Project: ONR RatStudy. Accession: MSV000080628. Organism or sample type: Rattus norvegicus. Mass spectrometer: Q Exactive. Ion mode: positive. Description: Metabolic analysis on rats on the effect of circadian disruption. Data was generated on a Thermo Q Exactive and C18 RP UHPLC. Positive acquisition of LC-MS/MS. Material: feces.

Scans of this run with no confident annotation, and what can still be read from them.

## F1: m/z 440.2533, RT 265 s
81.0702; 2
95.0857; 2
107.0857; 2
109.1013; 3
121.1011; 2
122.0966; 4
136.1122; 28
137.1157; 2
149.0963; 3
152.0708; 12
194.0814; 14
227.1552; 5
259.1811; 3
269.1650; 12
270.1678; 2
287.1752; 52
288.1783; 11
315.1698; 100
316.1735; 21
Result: Best ion formula, uncertain: C25H34N3O4+. This spectrum alone may not be enough to confirm it. Estimated probability 0.50.
Peak assignments: 122.0966 C8H12N+; 136.1122 C9H14N+; 152.0708 C8H10NO2+; 194.0814 C10H12NO3+; 227.1552 C15H19N2+; 269.1650 C17H21N2O+; 287.1752 C17H23N2O2+; 315.1698 C18H23N2O3+

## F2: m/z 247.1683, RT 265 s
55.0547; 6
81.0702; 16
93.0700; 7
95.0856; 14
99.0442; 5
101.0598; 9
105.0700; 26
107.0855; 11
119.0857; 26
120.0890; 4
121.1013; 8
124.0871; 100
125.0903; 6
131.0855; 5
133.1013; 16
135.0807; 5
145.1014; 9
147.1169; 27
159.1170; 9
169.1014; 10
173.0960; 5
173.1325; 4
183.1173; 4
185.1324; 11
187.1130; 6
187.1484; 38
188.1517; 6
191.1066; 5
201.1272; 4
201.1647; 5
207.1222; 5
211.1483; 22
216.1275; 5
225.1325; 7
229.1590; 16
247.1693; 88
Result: Ion formula C16H23O2+; adduct and structure open. Estimated probability 1.00.
Peak assignments: 55.0547 C4H7+; 81.0702 C6H9+; 93.0700 C7H9+; 95.0856 C7H11+; 99.0442 C5H7O2+; 101.0598 C5H9O2+; 105.0700 C8H9+; 107.0855 C8H11+; 119.0857 C9H11+; 121.1013 C9H13+; 131.0855 C10H11+; 133.1013 C10H13+; 135.0807 C9H11O+; 145.1014 C11H13+; 147.1169 C11H15+; 159.1170 C12H15+ (loss of C4H8O2); 169.1014 C13H13+ (loss of C3H10O2); 173.0960 C12H13O+ (loss of C4H10O); 173.1325 C13H17+ (loss of C3H6O2); 183.1173 C14H15+ (loss of C2H8O2); 185.1324 C14H17+ (loss of C2H6O2); 187.1130 C13H15O+ (loss of C3H8O); 187.1484 C14H19+ (loss of C2H4O2); 191.1066 C12H15O2+ (loss of C4H8); 201.1272 C14H17O+ (loss of C2H6O); 201.1647 C15H21+ (loss of CH2O2); 211.1483 C16H19+ (loss of 2 H2O); 229.1590 C16H21O+ (loss of H2O); 247.1693 C16H23O2+ precursor

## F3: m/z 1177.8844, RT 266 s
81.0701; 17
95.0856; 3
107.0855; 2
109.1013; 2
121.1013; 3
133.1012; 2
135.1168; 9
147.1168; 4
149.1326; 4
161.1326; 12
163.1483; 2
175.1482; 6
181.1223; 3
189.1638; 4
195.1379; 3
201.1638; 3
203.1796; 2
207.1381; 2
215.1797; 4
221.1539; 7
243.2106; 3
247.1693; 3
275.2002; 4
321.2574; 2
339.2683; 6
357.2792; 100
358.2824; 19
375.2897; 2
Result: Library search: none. Formula: undetermined. Small ions: 161.1326 C12H17+, 135.1168 C10H15+, 81.0701 C6H9+.

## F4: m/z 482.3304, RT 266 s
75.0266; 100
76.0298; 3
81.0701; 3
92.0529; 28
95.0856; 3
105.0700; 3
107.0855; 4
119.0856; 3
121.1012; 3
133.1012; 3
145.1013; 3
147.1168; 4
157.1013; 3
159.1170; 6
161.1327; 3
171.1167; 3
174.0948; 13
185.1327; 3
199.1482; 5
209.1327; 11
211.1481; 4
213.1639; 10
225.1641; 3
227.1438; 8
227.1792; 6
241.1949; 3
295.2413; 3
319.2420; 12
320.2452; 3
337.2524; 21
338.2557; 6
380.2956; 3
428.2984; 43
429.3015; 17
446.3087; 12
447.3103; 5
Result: Tentatively CSCCNC(=O)CCC(C)C1CCC2C3C(O)CC4CC(O)CCC4(C)C3CC(O)C12C or a related isomer (C27H47NO4S, [M+H]+). Estimated probability 0.52.
Ranked candidates for C27H47NO4S [M+H]+: 0.40 CSCCNC(=O)CCC(C)C1CCC2C3C(O)CC4CC(O)CCC4(C)C3CC(O)C12C; 0.13 CSCCNC(=O)CCC(C)C1CCC2C3C(O)C(O)C4CC(O)CCC4(C)C3CCC12C; 0.47 none of these
Peak assignments: 75.0266 C3H7S+; 92.0529 C3H10NS+; 107.0855 C8H11+; 147.1168 C11H15+; 159.1170 C12H15+; 174.0948 C8H16NOS+; 199.1482 C15H19+; 209.1327 C16H17+; 213.1639 C16H21+; 227.1438 C16H19O+; 227.1792 C17H23+; 319.2420 C24H31+; 337.2524 C24H33O+; 428.2984 C27H42NOS+ (loss of 3 H2O); 446.3087 C27H44NO2S+ (loss of 2 H2O)

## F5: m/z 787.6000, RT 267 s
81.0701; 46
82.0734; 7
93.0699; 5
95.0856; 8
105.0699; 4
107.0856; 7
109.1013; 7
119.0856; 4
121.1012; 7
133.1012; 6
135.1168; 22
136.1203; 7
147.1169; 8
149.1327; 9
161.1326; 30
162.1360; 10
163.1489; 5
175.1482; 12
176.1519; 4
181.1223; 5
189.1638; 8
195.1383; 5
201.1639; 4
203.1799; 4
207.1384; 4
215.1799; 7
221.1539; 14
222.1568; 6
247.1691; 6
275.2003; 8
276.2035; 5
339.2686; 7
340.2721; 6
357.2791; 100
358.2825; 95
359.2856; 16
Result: Ion formula C48H81O8+; adduct and structure open. The selected precursor is its M+2 isotope peak. Estimated probability 0.98.

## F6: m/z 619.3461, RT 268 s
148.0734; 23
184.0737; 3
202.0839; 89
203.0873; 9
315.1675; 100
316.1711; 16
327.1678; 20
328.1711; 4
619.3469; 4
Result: [M+Na]+ of C33H48N4O6, probably Stercobilinogen, CCC1C(=O)NC(Cc2[nH]c(Cc3[nH]c(CC4NC(=O)C(C)C4CC)c(C)c3CCC(=O)O)c(CCC(=O)O)c2C)C1C. Estimated probability 0.77.
Ranked candidates for C33H48N4O6 [M+Na]+: 0.77 Stercobilinogen, CCC1C(=O)NC(Cc2[nH]c(Cc3[nH]c(CC4NC(=O)C(C)C4CC)c(C)c3CCC(=O)O)c(CCC(=O)O)c2C)C1C; 0.23 none of these
Peak assignments: 148.0734 C7H11NNaO+; 202.0839 C10H13NNaO2+; 619.3469 C33H48N4NaO6+ precursor

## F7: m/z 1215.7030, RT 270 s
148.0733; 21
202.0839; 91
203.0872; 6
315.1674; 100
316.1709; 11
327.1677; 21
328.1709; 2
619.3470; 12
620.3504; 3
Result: Best ion formula, uncertain: C66H96N8NaO12+. Likely class: Tetrapyrroles and derivatives. Estimated probability 0.88.
Ranked candidates for C33H48N4O6 [2M+Na]+: 0.30 Stercobilinogen, CCC1C(=O)NC(Cc2[nH]c(Cc3[nH]c(CC4NC(=O)C(C)C4CC)c(C)c3CCC(=O)O)c(CCC(=O)O)c2C)C1C; 0.70 none of these
Peak assignments: 148.0733 C7H11NNaO+

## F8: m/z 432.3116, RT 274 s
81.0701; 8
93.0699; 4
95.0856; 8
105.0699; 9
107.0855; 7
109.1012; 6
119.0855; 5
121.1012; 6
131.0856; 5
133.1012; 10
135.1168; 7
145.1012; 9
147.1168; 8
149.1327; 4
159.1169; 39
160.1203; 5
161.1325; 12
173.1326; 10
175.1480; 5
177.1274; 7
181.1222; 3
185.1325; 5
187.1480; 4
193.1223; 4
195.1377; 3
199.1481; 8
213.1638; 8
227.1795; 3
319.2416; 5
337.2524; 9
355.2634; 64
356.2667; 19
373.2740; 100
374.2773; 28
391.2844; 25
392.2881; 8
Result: Likely formula C26H38O4 ([M+NH4]+, ion C26H42NO4+). A better scan would help confirm this. Estimated probability 0.72.
Peak assignments: 81.0701 C6H9+; 93.0699 C7H9+; 95.0856 C7H11+; 105.0699 C8H9+; 107.0855 C8H11+; 109.1012 C8H13+; 119.0855 C9H11+; 121.1012 C9H13+; 131.0856 C10H11+; 133.1012 C10H13+; 135.1168 C10H15+; 145.1012 C11H13+; 147.1168 C11H15+; 149.1327 C11H17+; 159.1169 C12H15+; 161.1325 C12H17+; 173.1326 C13H17+; 175.1480 C13H19+; 177.1274 C12H17O+; 185.1325 C14H17+; 199.1481 C15H19+; 213.1638 C16H21+; 319.2416 C24H31+; 337.2524 C24H33O+ (loss of C2H9NO3); 355.2634 C24H35O2+ (loss of C2H7NO2); 373.2740 C24H37O3+ (loss of C2H5NO); 391.2844 C24H39O4+ (loss of C2H3N)

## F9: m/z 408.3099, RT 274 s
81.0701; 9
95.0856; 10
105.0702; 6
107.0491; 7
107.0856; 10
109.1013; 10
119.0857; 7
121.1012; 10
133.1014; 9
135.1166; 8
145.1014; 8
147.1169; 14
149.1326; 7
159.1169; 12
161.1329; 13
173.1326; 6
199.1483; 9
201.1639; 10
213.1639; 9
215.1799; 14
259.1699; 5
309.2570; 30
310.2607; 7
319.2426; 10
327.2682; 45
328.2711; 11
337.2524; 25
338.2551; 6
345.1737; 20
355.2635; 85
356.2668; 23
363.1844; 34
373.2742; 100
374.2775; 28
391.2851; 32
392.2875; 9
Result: [M+NH4]+ of C24H38O4; best candidate, uncertain: 12-Ketolithocholic acid, CC(CCC(=O)O)C1CCC2C3CCC4CC(O)CCC4(C)C3CC(=O)C12C. Estimated probability 0.56.
Ranked candidates for C24H38O4 [M+NH4]+: 0.56 12-Ketolithocholic acid, CC(CCC(=O)O)C1CCC2C3CCC4CC(O)CCC4(C)C3CC(=O)C12C; 0.07 7beta-Hydroxy-12-oxo-5beta-cholan-24-oic Acid, CC(CCC(=O)O)C1CCC2C3C(O)CC4CCCCC4(C)C3CC(=O)C12C; 0.06 3a,7k-chenodeoxy-cholic-acid, CC(CCC(=O)O)C1CCC2C3C(=O)CC4CC(O)CCC4(C)C3CCC12C; 0.31 none of these
Peak assignments: 81.0701 C6H9+; 95.0856 C7H11+; 105.0702 C8H9+; 107.0491 C7H7O+; 107.0856 C8H11+; 109.1013 C8H13+; 119.0857 C9H11+; 121.1012 C9H13+; 133.1014 C10H13+; 135.1166 C10H15+; 145.1014 C11H13+; 147.1169 C11H15+; 149.1326 C11H17+; 159.1169 C12H15+; 161.1329 C12H17+; 173.1326 C13H17+; 199.1483 C15H19+; 201.1639 C15H21+; 213.1639 C16H21+; 215.1799 C16H23+; 309.2570 C23H33+ (loss of CH9NO4); 319.2426 C24H31+ (loss of H11NO4); 327.2682 C23H35O+ (loss of CH7NO3); 337.2524 C24H33O+ (loss of H9NO3); 355.2635 C24H35O2+ (loss of 2 H2O + NH3); 373.2742 C24H37O3+ (loss of H2O + NH3); 391.2851 C24H39O4+ (loss of NH3)

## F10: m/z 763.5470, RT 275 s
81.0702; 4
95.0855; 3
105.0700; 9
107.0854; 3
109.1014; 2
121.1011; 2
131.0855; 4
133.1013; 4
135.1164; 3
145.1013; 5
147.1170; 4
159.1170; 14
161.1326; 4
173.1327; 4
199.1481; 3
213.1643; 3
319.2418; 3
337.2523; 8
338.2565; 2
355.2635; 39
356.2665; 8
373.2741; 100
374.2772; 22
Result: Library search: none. Formula: undetermined. Small ions: 159.1170 C12H15+, 145.1013 C11H13+, 105.0700 C8H9+.

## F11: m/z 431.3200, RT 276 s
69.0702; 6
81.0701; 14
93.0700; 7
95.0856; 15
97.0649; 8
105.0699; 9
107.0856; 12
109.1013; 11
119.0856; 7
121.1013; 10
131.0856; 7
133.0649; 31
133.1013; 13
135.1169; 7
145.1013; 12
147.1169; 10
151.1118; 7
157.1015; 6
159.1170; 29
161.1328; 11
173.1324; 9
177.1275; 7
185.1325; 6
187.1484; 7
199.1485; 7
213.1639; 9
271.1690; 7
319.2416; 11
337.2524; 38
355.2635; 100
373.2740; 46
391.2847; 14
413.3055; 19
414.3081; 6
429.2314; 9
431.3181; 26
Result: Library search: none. Formula: undetermined. Small ions: 173.1324 C13H17+, 161.1328 C12H17+, 159.1170 C12H15+, 157.1015 C12H13+, 147.1169 C11H15+, 145.1013 C11H13+, 135.1169 C10H15+, 133.1013 C10H13+, 131.0856 C10H11+, 121.1013 C9H13+, 119.0856 C9H11+, 109.1013 C8H13+, 107.0856 C8H11+, 105.0699 C8H9+, 95.0856 C7H11+, 93.0700 C7H9+, 81.0701 C6H9+, 69.0702 C5H9+.

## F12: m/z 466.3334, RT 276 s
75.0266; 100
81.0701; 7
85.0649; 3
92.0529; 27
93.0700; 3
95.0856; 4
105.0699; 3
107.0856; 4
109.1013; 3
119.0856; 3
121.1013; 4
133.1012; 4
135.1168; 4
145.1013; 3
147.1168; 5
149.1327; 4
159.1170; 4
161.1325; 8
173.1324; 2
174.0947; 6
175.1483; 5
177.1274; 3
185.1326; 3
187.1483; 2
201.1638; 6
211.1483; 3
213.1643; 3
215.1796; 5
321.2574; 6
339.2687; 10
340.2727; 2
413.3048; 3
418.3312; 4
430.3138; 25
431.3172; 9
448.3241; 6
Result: Tentatively CSCCNC(=O)CCC(C)C1CCC2C3CCC4CC(O)CCC4(C)C3CC(O)C12C or a related isomer (C27H47NO3S, [M+H]+). Likely class: Steroids and steroid derivatives. Estimated probability 0.52.
Ranked candidates for C27H47NO3S [M+H]+: 0.43 CSCCNC(=O)CCC(C)C1CCC2C3CCC4CC(O)CCC4(C)C3CC(O)C12C; 0.19 CSCCNC(=O)CCC(C)C1CCC2C3C(O)CC4CC(O)CCC4(C)C3CCC12C; 0.38 none of these
Peak assignments: 75.0266 C3H7S+; 81.0701 C6H9+; 92.0529 C3H10NS+; 107.0856 C8H11+; 133.1012 C10H13+; 135.1168 C10H15+; 147.1168 C11H15+; 159.1170 C12H15+; 161.1325 C12H17+; 174.0947 C8H16NOS+; 175.1483 C13H19+; 201.1638 C15H21+; 215.1796 C16H23+; 321.2574 C24H33+; 339.2687 C24H35O+; 430.3138 C27H44NOS+ (loss of 2 H2O); 448.3241 C27H46NO2S+ (loss of H2O)

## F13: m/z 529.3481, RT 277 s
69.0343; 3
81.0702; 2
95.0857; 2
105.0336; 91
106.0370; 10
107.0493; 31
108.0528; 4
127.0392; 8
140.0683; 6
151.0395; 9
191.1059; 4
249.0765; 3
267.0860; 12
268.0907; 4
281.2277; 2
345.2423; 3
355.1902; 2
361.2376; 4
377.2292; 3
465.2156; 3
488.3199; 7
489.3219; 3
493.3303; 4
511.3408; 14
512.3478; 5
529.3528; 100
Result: Likely formula C30H50O6 ([M+Na]+, ion C30H50NaO6+). A better scan would help confirm this. Estimated probability 0.90.
Peak assignments: 105.0336 C7H5O+; 107.0493 C7H7O+; 127.0392 C6H7O3+; 151.0395 C8H7O3+; 191.1059 C12H15O2+; 267.0860 C13H15O6+; 361.2376 C22H33O4+; 511.3408 C30H48NaO5+ (loss of H2O); 529.3528 C30H50NaO6+ precursor

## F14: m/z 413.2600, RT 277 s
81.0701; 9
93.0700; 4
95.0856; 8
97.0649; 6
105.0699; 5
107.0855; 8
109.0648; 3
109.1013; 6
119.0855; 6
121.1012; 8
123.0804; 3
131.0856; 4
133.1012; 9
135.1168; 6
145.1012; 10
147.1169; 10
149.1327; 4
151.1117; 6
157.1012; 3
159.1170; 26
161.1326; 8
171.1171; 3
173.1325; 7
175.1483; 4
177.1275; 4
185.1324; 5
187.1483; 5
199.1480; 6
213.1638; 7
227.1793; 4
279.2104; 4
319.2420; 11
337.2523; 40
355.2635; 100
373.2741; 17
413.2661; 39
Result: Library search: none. Formula: undetermined. Small ions: 173.1325 C13H17+, 161.1326 C12H17+, 159.1170 C12H15+, 147.1169 C11H15+, 145.1012 C11H13+, 135.1168 C10H15+, 133.1012 C10H13+, 121.1012 C9H13+, 119.0855 C9H11+, 109.1013 C8H13+, 107.0855 C8H11+, 105.0699 C8H9+, 95.0856 C7H11+, 81.0701 C6H9+.

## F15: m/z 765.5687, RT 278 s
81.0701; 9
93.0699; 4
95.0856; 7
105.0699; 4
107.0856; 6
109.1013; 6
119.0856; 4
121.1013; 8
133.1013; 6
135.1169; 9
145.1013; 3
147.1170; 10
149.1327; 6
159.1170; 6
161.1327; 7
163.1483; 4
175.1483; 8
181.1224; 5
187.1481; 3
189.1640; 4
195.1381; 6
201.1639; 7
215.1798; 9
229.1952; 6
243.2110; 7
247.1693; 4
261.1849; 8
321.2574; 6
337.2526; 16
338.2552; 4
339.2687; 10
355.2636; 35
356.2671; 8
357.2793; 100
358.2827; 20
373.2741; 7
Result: Tentatively CC(CCC(=O)OC1CCC2(C)C(C1)CC(O)C1C2CCC2(C)C(C(C)CCC(=O)O)CCC12)C1CCC2C3C(=O)CC4CC(O)CCC4(C)C3CCC12C or a related isomer (C48H76O7, [M+H]+). A better scan would help confirm this. Estimated probability 0.51.
Ranked candidates: 0.20 CC(CCC(=O)OC1CCC2(C)C(C1)CC(O)C1C2CCC2(C)C(C(C)CCC(=O)O)CCC12)C1CCC2C3C(=O)CC4CC(O)CCC4(C)C3CCC12C as [M+H]+; 0.07 CC(CCC(=O)O)C1CCC2C3C(O)CC4CC(OC(=O)CCC(C)C5CCC6C7C(O)CC8CC(O)CCC8(C)C7CC(O)C56C)CCC4(C)C3CCC12C as [M+H-H2O]+; 0.04 CC(CCC(=O)OC1CCC2(C)C(CCC3C2CC(O)C2(C)C(C(C)CCC(=O)O)CCC32)C1)C1CCC2C3CCC4CC(O)CCC4(C)C3CC(=O)C12C as [M+H]+; 0.69 none of these
Peak assignments: 81.0701 C6H9+; 93.0699 C7H9+; 95.0856 C7H11+; 107.0856 C8H11+; 109.1013 C8H13+; 121.1013 C9H13+; 133.1013 C10H13+; 135.1169 C10H15+; 147.1170 C11H15+; 149.1327 C11H17+; 159.1170 C12H15+; 161.1327 C12H17+; 175.1483 C13H19+; 181.1224 C11H17O2+; 189.1640 C14H21+; 195.1381 C12H19O2+; 201.1639 C15H21+; 215.1798 C16H23+; 229.1952 C17H25+; 243.2110 C18H27+; 247.1693 C16H23O2+; 261.1849 C17H25O2+; 321.2574 C24H33+; 337.2526 C24H33O+; 339.2687 C24H35O+; 355.2636 C24H35O2+; 357.2793 C24H37O2+; 373.2741 C24H37O3+

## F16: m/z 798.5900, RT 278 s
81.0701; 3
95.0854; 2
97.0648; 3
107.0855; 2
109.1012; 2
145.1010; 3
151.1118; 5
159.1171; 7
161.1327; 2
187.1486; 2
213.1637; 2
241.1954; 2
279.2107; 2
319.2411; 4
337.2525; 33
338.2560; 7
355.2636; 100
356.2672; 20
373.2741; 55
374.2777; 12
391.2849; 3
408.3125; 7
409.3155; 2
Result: Tentatively 7alpha-hydroxy-3-oxo-5beta-cholan-24-oate, CC(CCC(=O)O)C1CCC2C3C(O)CC4CC(=O)CCC4(C)C3CCC12C or a related isomer (C24H38O4, [2M+NH4]+). This ion alone may not settle the call. Estimated probability 0.62.
Peak assignments: 151.1118 C10H15O+; 159.1171 C12H15+; 319.2411 C24H31+; 337.2525 C24H33O+; 355.2636 C24H35O2+; 373.2741 C24H37O3+; 408.3125 C24H42NO4+
